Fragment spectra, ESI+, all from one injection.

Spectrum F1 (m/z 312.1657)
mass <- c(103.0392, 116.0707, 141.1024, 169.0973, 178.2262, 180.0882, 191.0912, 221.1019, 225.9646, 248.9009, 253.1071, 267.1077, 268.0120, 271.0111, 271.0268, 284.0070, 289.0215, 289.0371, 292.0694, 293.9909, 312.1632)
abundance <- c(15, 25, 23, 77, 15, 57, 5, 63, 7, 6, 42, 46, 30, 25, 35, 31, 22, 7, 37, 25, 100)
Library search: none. No formula scored well. Losses from the precursor: C2H7N to 267.1077, C3H9NO2 to 221.1019. Small ions: 169.0973 C8H13N2O2+, 141.1024 C7H13N2O+, 116.0707 C5H10NO2+, 103.0392 C4H7O3+. CE 15.

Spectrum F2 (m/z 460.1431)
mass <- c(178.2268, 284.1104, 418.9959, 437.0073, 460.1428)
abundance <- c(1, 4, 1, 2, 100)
Ion formula probably C17H27NNaO12+. CE 10.
Assigned peaks: 284.1104 = C11H19NNaO6+; 460.1428 = C17H27NNaO12+ (precursor)

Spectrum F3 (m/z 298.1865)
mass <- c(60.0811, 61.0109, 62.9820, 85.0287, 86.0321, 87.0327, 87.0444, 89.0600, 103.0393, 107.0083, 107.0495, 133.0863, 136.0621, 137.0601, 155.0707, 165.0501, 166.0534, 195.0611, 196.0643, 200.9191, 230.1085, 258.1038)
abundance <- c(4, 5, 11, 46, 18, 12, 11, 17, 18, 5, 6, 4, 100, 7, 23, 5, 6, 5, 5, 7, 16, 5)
The ion is C12H28NO7+. This scan alone may not settle the call. CE 40.

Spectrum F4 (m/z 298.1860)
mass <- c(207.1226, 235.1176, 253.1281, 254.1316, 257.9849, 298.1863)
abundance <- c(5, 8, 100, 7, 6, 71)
Ion C12H28NO7+, likely [M+NH4]+ of C12H24O7; structure open. This scan alone may not settle the call. CE 10.
Assigned peaks: 207.1226 = C9H19O5+ (loss of C3H9NO2); 235.1176 = C10H19O6+ (loss of C2H9NO); 253.1281 = C10H21O7+ (loss of C2H7N); 298.1863 = C12H28NO7+ (precursor)
Possible structures for C12H24O7 [M+NH4]+ (probability): CCOC(=O)COCCOCCOCCOCCO, p=0.43; something else, p=0.57

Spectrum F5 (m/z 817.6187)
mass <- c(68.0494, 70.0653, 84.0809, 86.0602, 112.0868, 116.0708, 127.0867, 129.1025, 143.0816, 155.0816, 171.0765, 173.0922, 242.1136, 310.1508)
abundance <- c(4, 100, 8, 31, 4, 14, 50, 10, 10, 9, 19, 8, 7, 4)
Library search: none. No formula scored well. Small ions: 173.0922 C7H13N2O3+, 171.0765 C7H11N2O3+, 155.0816 C7H11N2O2+, 143.0816 C6H11N2O2+, 129.1025 C6H13N2O+, 127.0867 C6H11N2O+, 116.0708 C5H10NO2+, 86.0602 C4H8NO+, 84.0809 C5H10N+, 70.0653 C4H8N+. Often a marker: 70.0653 (proline immonium); isomers are possible. CE 50.

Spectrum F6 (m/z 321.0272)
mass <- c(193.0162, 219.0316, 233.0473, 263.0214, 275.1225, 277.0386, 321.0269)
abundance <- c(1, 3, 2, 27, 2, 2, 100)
Likely iron adduct ion: FeC10H17O8+. This scan alone may not settle the call. CE 15.

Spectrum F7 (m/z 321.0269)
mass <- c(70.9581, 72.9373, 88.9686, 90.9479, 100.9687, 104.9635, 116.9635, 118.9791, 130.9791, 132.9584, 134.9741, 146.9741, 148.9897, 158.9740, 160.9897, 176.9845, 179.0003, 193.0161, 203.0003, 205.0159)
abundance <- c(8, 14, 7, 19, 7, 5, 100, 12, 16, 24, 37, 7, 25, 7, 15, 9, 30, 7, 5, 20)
Likely iron adduct ion: FeC10H17O8+. CE 60.

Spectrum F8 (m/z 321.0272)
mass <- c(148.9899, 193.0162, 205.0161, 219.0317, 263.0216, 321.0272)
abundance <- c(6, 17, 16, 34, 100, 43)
Likely iron adduct ion: FeC10H17O8+. This scan alone may not settle the call. CE 25.

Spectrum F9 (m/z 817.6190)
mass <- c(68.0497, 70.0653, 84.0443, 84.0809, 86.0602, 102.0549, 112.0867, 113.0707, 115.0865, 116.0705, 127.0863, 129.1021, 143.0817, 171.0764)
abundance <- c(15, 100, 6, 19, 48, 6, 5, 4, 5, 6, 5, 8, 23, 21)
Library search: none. No formula scored well. Small ions: 171.0764 C7H11N2O3+, 143.0817 C6H11N2O2+, 129.1021 C6H13N2O+, 116.0705 C5H10NO2+, 115.0865 C5H11N2O+, 102.0549 C4H8NO2+, 86.0602 C4H8NO+, 84.0809 C5H10N+, 84.0443 C4H6NO+, 70.0653 C4H8N+, 68.0497 C4H6N+. Often a marker: 84.0809 (lysine or pipecolate immonium), 70.0653 (proline immonium); isomers are possible. CE 80.

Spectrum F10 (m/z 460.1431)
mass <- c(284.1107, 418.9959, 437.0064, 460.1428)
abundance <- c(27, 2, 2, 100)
Ion formula probably C17H27NNaO12+. CE 15.
Assigned peaks: 284.1107 = C11H19NNaO6+; 460.1428 = C17H27NNaO12+ (precursor)

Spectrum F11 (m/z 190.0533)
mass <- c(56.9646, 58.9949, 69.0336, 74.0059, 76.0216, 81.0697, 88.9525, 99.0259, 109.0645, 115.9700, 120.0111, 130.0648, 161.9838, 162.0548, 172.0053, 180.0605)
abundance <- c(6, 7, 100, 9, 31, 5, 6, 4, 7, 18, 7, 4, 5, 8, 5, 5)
Ion C7H12NO3S+, likely [M+H]+ of C7H11NO3S; structure open. CE 40.
Assigned peaks: 58.9949 = C2H3S+; 69.0336 = C4H5O+; 74.0059 = C2H4NS+; 76.0216 = C2H6NS+; 81.0697 = C6H9+; 99.0259 = C5H7S+ (loss of C2H5NO3); 109.0645 = C7H9O+ (loss of H3NO2S); 120.0111 = C3H6NO2S+ (loss of C4H6O)

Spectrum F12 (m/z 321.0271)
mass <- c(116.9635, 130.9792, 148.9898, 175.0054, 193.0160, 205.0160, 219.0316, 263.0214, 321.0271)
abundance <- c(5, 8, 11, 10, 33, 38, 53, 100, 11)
Likely iron adduct ion: FeC10H17O8+. This scan alone may not settle the call. CE 30.

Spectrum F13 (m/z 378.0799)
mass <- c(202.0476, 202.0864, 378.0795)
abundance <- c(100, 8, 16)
Ion C15H17NNaO9+, likely [M+Na]+ of C15H17NO9; structure open. CE 25.
Assigned peaks: 202.0476 = C9H9NNaO3+; 202.0864 = C12H12NO2+; 378.0795 = C15H17NNaO9+ (precursor)

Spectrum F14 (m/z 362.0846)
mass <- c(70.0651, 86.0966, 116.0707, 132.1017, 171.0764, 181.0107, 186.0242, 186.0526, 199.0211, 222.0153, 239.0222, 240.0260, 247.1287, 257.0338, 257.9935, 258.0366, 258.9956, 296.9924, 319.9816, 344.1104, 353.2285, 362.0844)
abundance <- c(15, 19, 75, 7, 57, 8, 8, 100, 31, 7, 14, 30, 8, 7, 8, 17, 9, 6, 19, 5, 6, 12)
Ion formula probably C15H17NNaO8+. Another ion of the same compound would help confirm this. CE 30.
Assigned peaks: 70.0651 = C4H8N+; 86.0966 = C5H12N+; 116.0707 = C5H10NO2+; 181.0107 = C6H6NaO5+; 186.0242 = C3H8NO8+; 186.0526 = C9H9NNaO2+; 199.0211 = C6H8NaO6+; 240.0260 = C10H8O7+•; 258.0366 = C10H10O8+•; 362.0844 = C15H17NNaO8+ (precursor)

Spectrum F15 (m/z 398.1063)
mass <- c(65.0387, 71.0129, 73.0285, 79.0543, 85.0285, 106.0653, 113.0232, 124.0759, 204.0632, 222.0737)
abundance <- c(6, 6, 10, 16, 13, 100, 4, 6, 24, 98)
Ion C15H19F3NO8+, likely [M+H]+ of C15H18F3NO8; structure open. CE 60.
Assigned peaks: 65.0387 = C5H5+; 71.0129 = C3H3O2+; 73.0285 = C3H5O2+; 79.0543 = C6H7+; 85.0285 = C4H5O2+; 106.0653 = C7H8N+; 113.0232 = C5H5O3+; 124.0759 = C7H10NO+; 222.0737 = C9H11F3NO2+
Possible structures for C15H18F3NO8 [M+H]+ (probability): Cc1c(OCC(F)(F)F)ccnc1COC1OC(C(=O)O)C(O)C(O)C1O (in silico), p=0.22; something else, p=0.78

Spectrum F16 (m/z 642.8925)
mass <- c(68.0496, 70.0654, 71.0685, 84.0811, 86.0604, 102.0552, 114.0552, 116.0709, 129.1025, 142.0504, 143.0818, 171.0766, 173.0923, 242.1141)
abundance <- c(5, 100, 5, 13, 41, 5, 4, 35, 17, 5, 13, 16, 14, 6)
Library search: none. No formula scored well. Small ions: 173.0923 C7H13N2O3+, 171.0766 C7H11N2O3+, 143.0818 C6H11N2O2+, 129.1025 C6H13N2O+, 116.0709 C5H10NO2+, 102.0552 C4H8NO2+, 86.0604 C4H8NO+, 84.0811 C5H10N+, 70.0654 C4H8N+. Often a marker: 70.0654 (proline immonium); isomers are possible. CE 40.

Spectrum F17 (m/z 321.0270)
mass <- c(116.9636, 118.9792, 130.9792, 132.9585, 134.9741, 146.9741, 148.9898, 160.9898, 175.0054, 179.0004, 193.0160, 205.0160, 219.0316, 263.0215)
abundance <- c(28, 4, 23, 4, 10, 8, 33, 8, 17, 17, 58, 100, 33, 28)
Likely iron adduct ion: FeC10H17O8+. This scan alone may not settle the call. CE 40.

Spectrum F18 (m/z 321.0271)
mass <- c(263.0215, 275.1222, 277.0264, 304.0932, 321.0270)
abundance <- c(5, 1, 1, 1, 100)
Likely iron adduct ion: FeC10H17O8+. This scan alone may not settle the call. CE 10.

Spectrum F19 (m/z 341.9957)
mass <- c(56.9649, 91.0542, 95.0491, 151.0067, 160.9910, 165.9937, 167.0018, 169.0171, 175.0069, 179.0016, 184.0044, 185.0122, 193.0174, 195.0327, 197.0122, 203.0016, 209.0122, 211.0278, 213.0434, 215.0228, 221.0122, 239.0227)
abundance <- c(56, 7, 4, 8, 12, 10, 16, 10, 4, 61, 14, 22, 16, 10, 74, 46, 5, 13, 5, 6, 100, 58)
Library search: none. Ranked ion formulas (unconfirmed): C9H12NO9S2+ (82% of fragment height). Small ions: 91.0542 C7H7+. CE 80.

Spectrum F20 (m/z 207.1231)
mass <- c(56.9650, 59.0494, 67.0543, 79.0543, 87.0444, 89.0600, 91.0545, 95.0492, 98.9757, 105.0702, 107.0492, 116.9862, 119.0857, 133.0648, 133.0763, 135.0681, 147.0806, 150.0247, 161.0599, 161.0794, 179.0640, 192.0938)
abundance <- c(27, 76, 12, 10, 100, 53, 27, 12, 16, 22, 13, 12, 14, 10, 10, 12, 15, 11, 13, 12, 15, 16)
Ion formula probably C9H19O5+. CE 40.
Assigned peaks: 59.0494 = C3H7O+; 67.0543 = C5H7+; 79.0543 = C6H7+; 87.0444 = C4H7O2+; 89.0600 = C4H9O2+; 91.0545 = C7H7+; 95.0492 = C6H7O+; 105.0702 = C8H9+; 107.0492 = C7H7O+
Possible structures for C9H18O5 [M+H]+ (probability): COCCOCCOCCOC(C)=O, p=0.15; 3-(1-hydroxy-1-prop-2-enoxypropan-2-yl)oxypropane-1,2-diol, C=CCOC(O)C(C)OCC(O)CO, p=0.03; something else, p=0.82

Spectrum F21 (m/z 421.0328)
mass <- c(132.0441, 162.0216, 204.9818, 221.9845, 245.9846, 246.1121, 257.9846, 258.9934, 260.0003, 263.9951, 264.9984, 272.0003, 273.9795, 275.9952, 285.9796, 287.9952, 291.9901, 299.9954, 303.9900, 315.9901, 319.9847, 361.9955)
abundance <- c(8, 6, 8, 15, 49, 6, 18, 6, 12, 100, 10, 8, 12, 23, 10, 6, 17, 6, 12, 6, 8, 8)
Reads as metal adduct ion. CE 30.

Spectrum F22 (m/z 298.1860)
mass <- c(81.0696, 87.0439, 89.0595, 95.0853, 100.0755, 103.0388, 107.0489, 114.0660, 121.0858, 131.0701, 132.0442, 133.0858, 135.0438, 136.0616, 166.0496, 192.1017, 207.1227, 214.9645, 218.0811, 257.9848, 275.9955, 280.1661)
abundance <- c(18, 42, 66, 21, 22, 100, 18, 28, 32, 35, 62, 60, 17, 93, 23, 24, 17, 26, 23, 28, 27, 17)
The ion is C12H28NO7+. This scan alone may not settle the call. CE 30.
Assigned peaks: 81.0696 = C6H9+; 87.0439 = C4H7O2+; 89.0595 = C4H9O2+; 95.0853 = C7H11+; 103.0388 = C4H7O3+; 107.0489 = C7H7O+; 121.0858 = C5H13O3+; 131.0701 = C6H11O3+; 133.0858 = C6H13O3+; 135.0438 = C8H7O2+; 207.1227 = C9H19O5+ (loss of C3H9NO2)

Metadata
Source given for the study: Homo sapiens
Title: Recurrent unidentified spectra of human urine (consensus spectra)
